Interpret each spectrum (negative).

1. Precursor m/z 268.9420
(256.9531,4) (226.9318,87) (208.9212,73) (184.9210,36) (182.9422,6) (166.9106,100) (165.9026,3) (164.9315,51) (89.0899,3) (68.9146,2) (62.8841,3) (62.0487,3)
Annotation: Reads as inorganic or metal-containing ion. Estimated probability 0.80. Elutes at 1824 s.

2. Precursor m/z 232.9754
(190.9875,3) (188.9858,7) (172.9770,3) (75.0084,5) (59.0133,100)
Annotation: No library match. Candidate ion formulas, none certain: C7H5O7S- 0.59. If right, neutral C7H6O7S, [M-H]-. Fragments with one fitting formula: 59.0133 C2H3O2-. Elutes at 1828 s.

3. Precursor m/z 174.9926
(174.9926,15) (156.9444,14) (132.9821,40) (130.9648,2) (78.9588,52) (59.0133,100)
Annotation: Reads as inorganic or metal-containing ion. Estimated probability 0.80. Elutes at 1829 s.

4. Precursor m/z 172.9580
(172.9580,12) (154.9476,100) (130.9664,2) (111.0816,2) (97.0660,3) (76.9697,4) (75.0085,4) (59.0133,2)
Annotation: Reads as inorganic or metal-containing ion. Estimated probability 0.80. Elutes at 1831 s.

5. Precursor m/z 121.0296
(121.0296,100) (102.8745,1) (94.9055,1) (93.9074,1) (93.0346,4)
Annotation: Likely formula C7H6O2 ([M-H]-, ion C7H5O2-). Elutes at 1834 s.

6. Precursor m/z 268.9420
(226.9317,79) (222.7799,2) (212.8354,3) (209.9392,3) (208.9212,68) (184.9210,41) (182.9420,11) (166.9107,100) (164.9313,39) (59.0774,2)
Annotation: Reads as inorganic or metal-containing ion. Estimated probability 0.80. Elutes at 1849 s.

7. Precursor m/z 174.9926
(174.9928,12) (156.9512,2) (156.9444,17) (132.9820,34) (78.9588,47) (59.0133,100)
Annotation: Reads as inorganic or metal-containing ion. Estimated probability 0.80. Elutes at 1859 s.

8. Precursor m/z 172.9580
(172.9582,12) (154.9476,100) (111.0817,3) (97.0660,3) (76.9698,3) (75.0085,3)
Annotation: Reads as inorganic or metal-containing ion. Estimated probability 0.80. Elutes at 1861 s.

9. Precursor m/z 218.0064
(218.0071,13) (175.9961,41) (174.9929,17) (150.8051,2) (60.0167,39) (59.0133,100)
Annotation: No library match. Formula: undetermined. Neutral losses: C2H2O to 175.9961. Fragments with one fitting formula: 59.0133 C2H3O2-. Elutes at 1862 s.

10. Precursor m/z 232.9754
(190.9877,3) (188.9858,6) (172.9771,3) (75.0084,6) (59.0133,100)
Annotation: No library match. Candidate ion formulas, none certain: C7H5O7S- 0.28. Fragments with one fitting formula: 75.0084 C2H3O3-, 59.0133 C2H3O2-. Elutes at 1880 s.

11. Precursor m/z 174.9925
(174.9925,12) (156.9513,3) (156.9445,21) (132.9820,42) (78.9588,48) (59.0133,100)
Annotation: Reads as inorganic or metal-containing ion. Estimated probability 0.80. Elutes at 1882 s.

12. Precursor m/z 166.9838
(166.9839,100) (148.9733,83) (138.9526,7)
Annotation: Reads as iron adduct ion (FeC3H11O2S-). Estimated probability 0.82. Elutes at 1882 s.

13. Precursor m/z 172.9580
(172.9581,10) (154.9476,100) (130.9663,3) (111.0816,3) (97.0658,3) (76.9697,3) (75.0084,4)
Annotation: Reads as inorganic or metal-containing ion. Estimated probability 0.80. Elutes at 1884 s.

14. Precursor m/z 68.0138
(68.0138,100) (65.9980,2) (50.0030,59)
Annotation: Likely formula C3H3NO ([M-H]-, ion C3H2NO-). Estimated probability 0.89. Elutes at 1884 s.
Peaks: 68.0138 = C3H2NO- precursor; 50.0030 = C3N- loss of H2O

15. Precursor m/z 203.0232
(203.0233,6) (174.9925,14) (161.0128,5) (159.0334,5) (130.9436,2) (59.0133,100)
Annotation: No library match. Candidate ion formulas, none certain: C4H11O7S- 0.56; C6H8N2O4P- 0.35. Assuming C4H11O7S-: main product ions: 174.9925 C2H7O7S-, 59.0133 C2H3O2-. Neutral losses: C2H4 to 174.9925. Elutes at 1887 s.

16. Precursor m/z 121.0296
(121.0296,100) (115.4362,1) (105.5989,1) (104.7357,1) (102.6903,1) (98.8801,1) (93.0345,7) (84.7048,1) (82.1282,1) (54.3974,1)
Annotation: The ion is C7H5O2-. A better scan would help confirm this. Elutes at 1894 s.

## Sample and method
Species: Mus musculus
MS platform: Thermo Exactive Plus Orbitrap
Preparation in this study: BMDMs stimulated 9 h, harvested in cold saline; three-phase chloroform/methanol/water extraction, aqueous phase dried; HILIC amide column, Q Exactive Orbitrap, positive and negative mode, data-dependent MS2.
Time: 9 h
Genotype: wild type
Material: bone marrow-derived macrophages
Method: HILIC, negative mode
Treatment: LPS
Data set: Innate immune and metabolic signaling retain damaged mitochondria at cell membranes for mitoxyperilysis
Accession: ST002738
